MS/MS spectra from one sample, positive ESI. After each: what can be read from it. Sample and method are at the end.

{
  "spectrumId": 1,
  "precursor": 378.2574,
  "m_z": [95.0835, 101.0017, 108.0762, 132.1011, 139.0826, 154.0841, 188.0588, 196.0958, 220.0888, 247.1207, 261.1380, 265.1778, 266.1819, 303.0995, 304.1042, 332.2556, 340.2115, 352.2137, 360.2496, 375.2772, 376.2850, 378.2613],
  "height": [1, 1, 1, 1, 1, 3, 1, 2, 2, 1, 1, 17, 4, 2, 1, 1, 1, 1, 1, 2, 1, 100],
  "label": ["", "", "C5H11NNa+", "C6H14NO2+", "", "", "", "C10H14NO3+", "", "", "", "", "", "", "", "C19H35NNaO2+", "", "", "C20H35NNaO3+", "", "", "C20H37NNaO4+ (precursor)"]
}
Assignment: Ion formula probably C20H37NNaO4+. Another ion of the same compound would help confirm this. Eluted at 10.3 min.

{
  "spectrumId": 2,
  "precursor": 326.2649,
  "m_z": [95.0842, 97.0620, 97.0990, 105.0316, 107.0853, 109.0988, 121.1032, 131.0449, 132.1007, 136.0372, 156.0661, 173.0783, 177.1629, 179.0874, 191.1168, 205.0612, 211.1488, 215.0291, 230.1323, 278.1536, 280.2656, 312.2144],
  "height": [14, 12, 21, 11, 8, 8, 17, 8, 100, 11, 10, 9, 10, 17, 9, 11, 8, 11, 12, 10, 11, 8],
  "label": ["C7H11+", "", "C7H13+", "C7H5O+", "C8H11+", "C8H13+", "", "", "C6H14NO2+", "", "C7H10NO3+", "", "C13H21+", "", "", "", "", "", "", "", "", ""]
}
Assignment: Ion formula probably C19H36NO3+. This scan alone may not settle the call. Eluted at 10.3 min.

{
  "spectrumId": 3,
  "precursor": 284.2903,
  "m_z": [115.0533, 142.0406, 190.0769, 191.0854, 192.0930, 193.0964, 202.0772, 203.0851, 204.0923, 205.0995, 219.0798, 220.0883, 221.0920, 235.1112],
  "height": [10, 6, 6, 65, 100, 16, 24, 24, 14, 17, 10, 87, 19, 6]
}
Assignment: Ion formula probably C18H38NO+. This scan alone may not settle the call. Much of the strong signal is not assigned to this ion. Eluted at 9.8 min.

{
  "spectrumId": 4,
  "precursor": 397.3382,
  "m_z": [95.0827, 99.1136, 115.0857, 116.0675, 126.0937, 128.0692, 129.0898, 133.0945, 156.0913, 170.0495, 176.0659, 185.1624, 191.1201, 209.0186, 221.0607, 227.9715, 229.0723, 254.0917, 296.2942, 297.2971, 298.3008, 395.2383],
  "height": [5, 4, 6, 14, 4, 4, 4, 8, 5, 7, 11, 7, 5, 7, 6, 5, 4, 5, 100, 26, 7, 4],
  "label": ["", "", "C5H11N2O+", "", "", "C6H10NO2+", "", "C5H13N2O2+", "", "", "", "C10H21N2O+", "", "", "", "", "", "", "C19H38NO+", "", "", ""]
}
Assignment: Ion C23H45N2O3+, likely [M+H]+ of C23H44N2O3; structure open. This scan alone may not settle the call. Eluted at 10.4 min.

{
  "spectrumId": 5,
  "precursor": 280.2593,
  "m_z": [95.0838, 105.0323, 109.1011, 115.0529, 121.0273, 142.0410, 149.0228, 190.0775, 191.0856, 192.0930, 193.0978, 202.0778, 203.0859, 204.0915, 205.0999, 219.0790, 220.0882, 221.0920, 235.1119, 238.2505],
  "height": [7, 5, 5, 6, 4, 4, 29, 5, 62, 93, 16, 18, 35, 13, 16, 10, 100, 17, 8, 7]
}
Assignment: Ion formula probably C18H34NO+. This scan alone may not settle the call. Much of the strong signal is not assigned to this ion. Eluted at 10.8 min.

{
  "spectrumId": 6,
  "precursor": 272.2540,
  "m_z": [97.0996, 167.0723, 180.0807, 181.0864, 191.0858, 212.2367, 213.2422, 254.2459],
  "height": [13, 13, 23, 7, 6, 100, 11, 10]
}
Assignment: Neutral losses: H2O to 254.2459. Fragments with one fitting formula: 97.0996 C7H13+. Tentative formulas, best first: C16H34NO2+ 0.48. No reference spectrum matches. Eluted at 10.4 min.

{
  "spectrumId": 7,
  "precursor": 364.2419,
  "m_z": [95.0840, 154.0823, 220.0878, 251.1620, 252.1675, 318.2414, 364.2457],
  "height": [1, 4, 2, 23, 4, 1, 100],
  "label": ["", "C6H13NNaO2+", "", "", "", "C18H33NNaO2+", "C19H35NNaO4+ (precursor)"]
}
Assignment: Ion formula probably C19H35NNaO4+. Eluted at 9.8 min.

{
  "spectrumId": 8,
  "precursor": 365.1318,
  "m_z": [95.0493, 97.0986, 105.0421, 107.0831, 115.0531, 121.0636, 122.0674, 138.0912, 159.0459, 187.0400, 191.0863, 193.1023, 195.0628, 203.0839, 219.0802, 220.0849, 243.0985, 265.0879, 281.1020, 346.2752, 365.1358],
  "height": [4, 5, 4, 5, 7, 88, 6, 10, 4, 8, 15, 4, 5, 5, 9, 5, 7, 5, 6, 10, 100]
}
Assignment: Tentative formulas, best first: C17H21N2O7+ 0.44. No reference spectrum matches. Eluted at 10.5 min.

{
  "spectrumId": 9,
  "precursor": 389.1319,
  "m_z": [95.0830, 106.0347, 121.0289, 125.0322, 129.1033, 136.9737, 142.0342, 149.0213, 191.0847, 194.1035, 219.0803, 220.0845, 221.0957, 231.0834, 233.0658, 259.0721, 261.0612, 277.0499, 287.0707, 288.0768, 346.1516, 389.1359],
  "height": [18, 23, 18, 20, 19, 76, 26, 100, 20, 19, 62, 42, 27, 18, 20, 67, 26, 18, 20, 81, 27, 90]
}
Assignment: No confident formula. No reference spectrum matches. Eluted at 10.4 min.

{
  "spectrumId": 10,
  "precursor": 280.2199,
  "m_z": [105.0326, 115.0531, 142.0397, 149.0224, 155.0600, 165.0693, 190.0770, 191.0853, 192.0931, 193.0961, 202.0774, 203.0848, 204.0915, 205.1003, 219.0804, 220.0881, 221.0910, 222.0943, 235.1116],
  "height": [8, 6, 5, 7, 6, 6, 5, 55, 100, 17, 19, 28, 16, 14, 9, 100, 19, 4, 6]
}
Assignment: Ion formula probably C15H31NNaO2+. Another ion of the same compound would help confirm this. Much of the strong signal is not assigned to this ion. Eluted at 9.9 min.

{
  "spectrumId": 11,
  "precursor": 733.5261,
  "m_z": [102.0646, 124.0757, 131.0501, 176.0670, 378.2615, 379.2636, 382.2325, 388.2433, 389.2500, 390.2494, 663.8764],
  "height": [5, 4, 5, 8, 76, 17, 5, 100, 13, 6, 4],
  "label": ["", "C7H10NO+", "C9H7O+", "C8H11NNaO2+", "", "", "", "", "", "", ""]
}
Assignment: Ion C40H74N2NaO8+, likely [2M+Na]+ of C20H37NO4; structure open. Likely class: Carboxylic acids and derivatives. Another ion of the same compound would help confirm this. Eluted at 10.4 min.

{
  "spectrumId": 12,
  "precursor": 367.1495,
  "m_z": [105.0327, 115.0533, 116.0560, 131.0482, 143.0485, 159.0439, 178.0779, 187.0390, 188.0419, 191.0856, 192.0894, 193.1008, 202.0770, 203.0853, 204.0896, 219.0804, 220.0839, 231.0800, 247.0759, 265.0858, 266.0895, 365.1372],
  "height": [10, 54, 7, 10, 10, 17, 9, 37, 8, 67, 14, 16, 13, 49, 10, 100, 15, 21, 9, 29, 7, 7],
  "label": ["C7H5O+", "C9H7+", "", "C9H7O+", "C10H7O+", "C10H7O2+", "", "C11H7O3+", "", "C15H11+", "", "C15H13+", "", "C16H11+", "", "C16H11O+", "", "C17H11O+", "C17H11O2+", "C17H13O3+", "", ""]
}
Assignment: Ion C22H23O5+, likely [M+H]+ of C22H22O5; structure open. Eluted at 10.5 min.

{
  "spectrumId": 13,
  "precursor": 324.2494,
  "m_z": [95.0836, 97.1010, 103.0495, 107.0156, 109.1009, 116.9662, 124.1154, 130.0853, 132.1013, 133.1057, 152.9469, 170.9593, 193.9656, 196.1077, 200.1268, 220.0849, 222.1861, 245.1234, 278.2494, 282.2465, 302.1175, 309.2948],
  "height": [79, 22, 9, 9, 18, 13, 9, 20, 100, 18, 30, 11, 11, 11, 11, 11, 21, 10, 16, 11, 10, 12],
  "label": ["C7H11+", "C7H13+", "", "", "C8H13+", "", "", "C6H12NO2+", "C6H14NO2+", "", "", "", "", "", "C10H18NO3+", "", "C14H24NO+", "", "C18H32NO+", "", "", ""]
}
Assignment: Ion formula probably C19H34NO3+. Eluted at 9.8 min.

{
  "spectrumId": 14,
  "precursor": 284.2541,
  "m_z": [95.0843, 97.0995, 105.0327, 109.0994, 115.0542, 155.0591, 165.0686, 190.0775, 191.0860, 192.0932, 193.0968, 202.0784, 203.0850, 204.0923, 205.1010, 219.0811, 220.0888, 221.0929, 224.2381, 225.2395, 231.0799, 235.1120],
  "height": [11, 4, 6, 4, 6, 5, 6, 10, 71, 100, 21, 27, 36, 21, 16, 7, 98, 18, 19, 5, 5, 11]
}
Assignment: Ion formula probably C17H34NO2+. This scan alone may not settle the call. Much of the strong signal is not assigned to this ion. Eluted at 10.4 min.

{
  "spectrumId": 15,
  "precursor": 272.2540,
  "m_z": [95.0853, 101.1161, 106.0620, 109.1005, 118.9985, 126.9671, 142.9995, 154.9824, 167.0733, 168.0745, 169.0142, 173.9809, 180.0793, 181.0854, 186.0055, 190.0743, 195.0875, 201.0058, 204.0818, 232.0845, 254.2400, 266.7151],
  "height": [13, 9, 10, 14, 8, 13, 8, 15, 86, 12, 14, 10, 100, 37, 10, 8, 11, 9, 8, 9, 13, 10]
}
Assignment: Ion formula probably C16H34NO2+. This scan alone may not settle the call. Much of the strong signal is not assigned to this ion. Eluted at 10.8 min.

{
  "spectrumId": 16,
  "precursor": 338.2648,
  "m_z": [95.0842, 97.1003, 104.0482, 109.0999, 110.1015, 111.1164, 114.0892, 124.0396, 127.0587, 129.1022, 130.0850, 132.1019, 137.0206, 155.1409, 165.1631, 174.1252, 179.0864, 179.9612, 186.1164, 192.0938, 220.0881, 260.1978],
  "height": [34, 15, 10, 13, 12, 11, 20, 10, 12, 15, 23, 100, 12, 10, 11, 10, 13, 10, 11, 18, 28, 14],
  "label": ["C7H11+", "C7H13+", "C7H6N+", "C8H13+", "", "C8H15+", "C6H12NO+", "C6H6NO2+", "", "", "C6H12NO2+", "C6H14NO2+", "C7H5O3+", "C10H19O+", "C12H21+", "C12H16N+", "", "", "", "", "", "C17H26NO+"]
}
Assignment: Composition C20H36NO3+; not identified further. This scan alone may not settle the call. Eluted at 10.3 min.

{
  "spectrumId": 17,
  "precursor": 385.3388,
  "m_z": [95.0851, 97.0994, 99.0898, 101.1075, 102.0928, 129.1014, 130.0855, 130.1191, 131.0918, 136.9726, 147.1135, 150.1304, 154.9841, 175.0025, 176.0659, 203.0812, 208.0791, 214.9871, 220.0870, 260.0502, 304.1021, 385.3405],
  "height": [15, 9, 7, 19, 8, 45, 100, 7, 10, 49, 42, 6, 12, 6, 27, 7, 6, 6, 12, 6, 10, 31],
  "label": ["C7H11+", "C7H13+", "C5H11N2+", "C5H13N2+", "", "", "C6H12NO2+", "", "", "", "C6H15N2O2+", "", "", "", "", "", "", "", "", "", "", "C22H45N2O3+ (precursor)"]
}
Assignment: Tentatively Lys-C16:0, CCCCCCCCCCCCCCCC(=O)NC(CCCCN)C(=O)O or a related isomer (C22H44N2O3, [M+H]+). Eluted at 9.8 min.
Structure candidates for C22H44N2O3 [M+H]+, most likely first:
2-amino-6-(hexadecanoylamino)hexanoic acid, CCCCCCCCCCCCCCCC(=O)NCCCCC(N)C(=O)O (0.20)
Lys-C16:0, CCCCCCCCCCCCCCCC(=O)NC(CCCCN)C(=O)O (0.07)
other (0.73)

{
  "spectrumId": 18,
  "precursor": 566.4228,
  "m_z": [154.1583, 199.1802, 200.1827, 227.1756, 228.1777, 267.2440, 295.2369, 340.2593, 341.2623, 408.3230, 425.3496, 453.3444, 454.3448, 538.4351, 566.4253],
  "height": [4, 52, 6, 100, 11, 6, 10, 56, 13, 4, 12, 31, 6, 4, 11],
  "label": ["C10H20N+", "C11H23N2O+", "", "", "", "C16H31N2O+", "", "C18H34N3O3+", "", "", "", "", "", "C29H56N5O4+", "C30H56N5O5+ (precursor)"]
}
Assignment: Tentatively Viscumamide, CCC(C)C1NC(=O)C(CC(C)C)NC(=O)C(C(C)CC)NC(=O)C(CC(C)C)NC(=O)C(CC(C)C)NC1=O or a related isomer (C30H55N5O5, [M+H]+). Eluted at 10.5 min.
Structure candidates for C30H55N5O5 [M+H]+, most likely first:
CC(C)CC1NC(=O)C(CC(C)C)NC(=O)C(CC(C)C)NC(=O)C(CC(C)C)NC(=O)C(CC(C)C)NC1=O (0.19)
Viscumamide, CCC(C)C1NC(=O)C(CC(C)C)NC(=O)C(C(C)CC)NC(=O)C(CC(C)C)NC(=O)C(CC(C)C)NC1=O (0.13)
Clavatustide C, CCC(C)C1NC(=O)C(CC(C)C)NC(=O)C(CC(C)C)NC(=O)C(CC(C)C)NC(=O)C(C(C)CC)NC1=O (0.07)
Cyclo-(L-Ile-Leu-Leu-Leu-Leu), CCC(C)C1NC(=O)C(CC(C)C)NC(=O)C(CC(C)C)NC(=O)C(CC(C)C)NC(=O)C(CC(C)C)NC1=O (0.07)
other (0.54)

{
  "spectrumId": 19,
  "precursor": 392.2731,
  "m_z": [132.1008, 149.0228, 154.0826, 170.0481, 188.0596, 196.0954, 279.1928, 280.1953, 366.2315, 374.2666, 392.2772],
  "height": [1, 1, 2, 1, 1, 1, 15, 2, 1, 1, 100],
  "label": ["C6H14NO2+", "", "C6H13NNaO2+", "", "", "", "", "", "", "C21H37NNaO3+", "C21H39NNaO4+ (precursor)"]
}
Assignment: Ion C21H39NNaO4+, likely [M+Na]+ of C21H39NO4; structure open. Another ion of the same compound would help confirm this. Eluted at 10.7 min.

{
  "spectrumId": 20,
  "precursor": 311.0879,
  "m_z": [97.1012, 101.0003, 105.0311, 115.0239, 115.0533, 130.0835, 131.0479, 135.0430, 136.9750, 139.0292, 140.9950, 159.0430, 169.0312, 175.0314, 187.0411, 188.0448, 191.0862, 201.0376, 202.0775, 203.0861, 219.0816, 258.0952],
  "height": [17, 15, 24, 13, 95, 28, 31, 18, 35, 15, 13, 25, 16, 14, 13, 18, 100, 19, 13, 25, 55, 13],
  "label": ["", "", "C7H5O+", "", "C9H7+", "", "C9H7O+", "C8H7O2+", "", "", "", "C10H7O2+", "", "", "", "", "C15H11+", "", "", "C16H11+", "C16H11O+", ""]
}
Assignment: Ion formula probably C18H15O5+. Eluted at 10.5 min.
Structure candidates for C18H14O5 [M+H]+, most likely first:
Phlebiopsin A, O=C1C(c2ccccc2)=C(O)C(O)(C(=O)c2ccccc2)C1O (0.11)
2,5-diphenyl-3H-furan-2,3-dicarboxylic acid, O=C(O)C1C=C(c2ccccc2)OC1(C(=O)O)c1ccccc1 (0.04)
other (0.85)

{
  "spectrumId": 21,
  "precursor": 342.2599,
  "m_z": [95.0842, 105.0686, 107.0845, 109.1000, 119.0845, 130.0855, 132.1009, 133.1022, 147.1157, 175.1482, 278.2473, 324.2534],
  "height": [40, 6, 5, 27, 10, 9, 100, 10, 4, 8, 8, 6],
  "label": ["C7H11+", "C8H9+", "C8H11+", "C8H13+", "C9H11+", "C6H12NO2+", "C6H14NO2+", "", "C11H15+", "C13H19+", "C18H32NO+", "C19H34NO3+"]
}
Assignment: Ion formula probably C19H36NO4+. Eluted at 9.8 min.

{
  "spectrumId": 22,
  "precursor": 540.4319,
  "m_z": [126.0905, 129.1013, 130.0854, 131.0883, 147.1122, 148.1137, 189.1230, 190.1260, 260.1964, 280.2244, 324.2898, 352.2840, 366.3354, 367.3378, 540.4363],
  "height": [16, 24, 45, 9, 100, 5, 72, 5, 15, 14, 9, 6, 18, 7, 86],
  "label": ["C7H12NO+", "", "C6H12NO2+", "", "C6H15N2O2+", "", "C8H17N2O3+", "", "", "", "C20H38NO2+", "C21H38NO3+", "C23H44NO2+", "", "C30H58N3O5+ (precursor)"]
}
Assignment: Ion C30H58N3O5+, likely [M+H]+ of C30H57N3O5; structure open. Eluted at 9.9 min.

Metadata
Source: Photorhabdus or Xenorhabdus
Mass spectrometer: impact
Preparation in this study: Bacterial cultures grown in two media, extracted with methanol, analysed by LC-MS/MS on a Bruker impact qTOF.
Material: bacterial culture extract
Extract: methanol
Method: Bruker impact qTOF LC-MS/MS
Project: PhotoXeno Thai screen
Repository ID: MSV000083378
